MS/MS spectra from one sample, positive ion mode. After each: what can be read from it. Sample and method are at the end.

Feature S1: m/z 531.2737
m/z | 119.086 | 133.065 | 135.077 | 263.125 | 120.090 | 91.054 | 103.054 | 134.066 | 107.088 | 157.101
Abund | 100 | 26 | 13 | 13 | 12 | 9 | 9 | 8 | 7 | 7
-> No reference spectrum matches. No formula scored well. Small ions: 157.101 C12H13+, 119.086 C9H11+, 103.054 C8H7+, 91.054 C7H7+. tR 9.9 min.

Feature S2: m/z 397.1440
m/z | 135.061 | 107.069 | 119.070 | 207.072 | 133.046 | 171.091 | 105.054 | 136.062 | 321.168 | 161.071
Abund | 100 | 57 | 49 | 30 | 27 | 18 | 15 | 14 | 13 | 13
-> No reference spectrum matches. No formula scored well. Small ions: 171.091 C11H11N2+, 119.070 C5H11O3+, 107.069 C4H11O3+, 105.054 C4H9O3+. tR 7.4 min.

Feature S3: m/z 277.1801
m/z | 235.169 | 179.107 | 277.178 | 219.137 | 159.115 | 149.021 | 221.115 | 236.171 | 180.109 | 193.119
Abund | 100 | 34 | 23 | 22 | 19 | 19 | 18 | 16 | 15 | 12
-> Tentative composition C17H25O3+. tR 6.8 min.
Peak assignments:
- 179.107 C11H15O2+ (C6H10O lost)
- 219.137 C14H19O2+ (C3H6O lost)
- 221.115 C13H17O3+ (C4H8 lost)
- 235.169 C15H23O2+ (C2H2O lost)
- 277.178 C17H25O3+ precursor

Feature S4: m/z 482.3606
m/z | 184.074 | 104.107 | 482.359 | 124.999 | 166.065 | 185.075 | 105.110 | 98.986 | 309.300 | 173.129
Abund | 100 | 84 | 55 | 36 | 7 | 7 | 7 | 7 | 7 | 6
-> A weak lead: PC O-16:0, C24H52NO6P, [M+H]+. This scan alone may not settle the call. tR 6.6 min.
Peak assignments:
- 104.107 C5H14NO+
- 124.999 C2H6O4P+
- 482.359 C24H53NO6P+ precursor

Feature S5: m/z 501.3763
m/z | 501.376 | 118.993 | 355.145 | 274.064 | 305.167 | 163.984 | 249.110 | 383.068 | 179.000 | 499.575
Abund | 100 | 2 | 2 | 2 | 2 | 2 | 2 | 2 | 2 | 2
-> Tentative composition C26H54NaO7+. This ion alone may not settle the call. tR 9.1 min.

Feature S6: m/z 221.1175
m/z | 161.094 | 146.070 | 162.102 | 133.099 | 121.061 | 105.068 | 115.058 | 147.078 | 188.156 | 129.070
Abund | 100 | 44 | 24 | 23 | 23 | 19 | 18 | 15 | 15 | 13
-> Tentative composition C13H17O3+. This scan alone may not settle the call. Some main peaks are unassigned, so the spectrum may be mixed. tR 6.8 min.

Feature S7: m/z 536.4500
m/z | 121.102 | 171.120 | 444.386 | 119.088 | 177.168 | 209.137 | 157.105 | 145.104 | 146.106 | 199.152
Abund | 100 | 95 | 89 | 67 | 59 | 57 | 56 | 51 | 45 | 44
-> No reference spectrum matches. No formula scored well. tR 12.6 min.

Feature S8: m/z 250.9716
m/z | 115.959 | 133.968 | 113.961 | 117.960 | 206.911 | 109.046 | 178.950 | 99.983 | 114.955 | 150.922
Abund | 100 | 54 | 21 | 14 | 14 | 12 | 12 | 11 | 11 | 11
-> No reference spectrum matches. No formula scored well. tR 16.9 min.

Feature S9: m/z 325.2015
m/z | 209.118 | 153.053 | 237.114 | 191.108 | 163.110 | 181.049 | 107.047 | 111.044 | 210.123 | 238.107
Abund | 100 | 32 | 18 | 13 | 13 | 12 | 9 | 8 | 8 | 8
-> Tentative composition C18H29O5+. This spectrum alone may not be enough to confirm it. tR 5.8 min.

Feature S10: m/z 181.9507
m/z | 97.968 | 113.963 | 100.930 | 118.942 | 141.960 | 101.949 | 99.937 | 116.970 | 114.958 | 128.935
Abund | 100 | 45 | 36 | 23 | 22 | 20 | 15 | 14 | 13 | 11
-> Likely inorganic or metal-containing ion. tR 16.6 min.

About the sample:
Sample origin: Homo sapiens
Acquired on: maXis
Preparation in this study: C18 reversed-phase LC-MS/MS, positive polarity, maXis instrument.
This injection: method: C18 LC-MS/MS, positive mode, maXis; clinical group: inflammatory bowel disease; material: stool
Project: IBD Biobank Stool Samples - C18-LC-MS/MS Positive Polarity
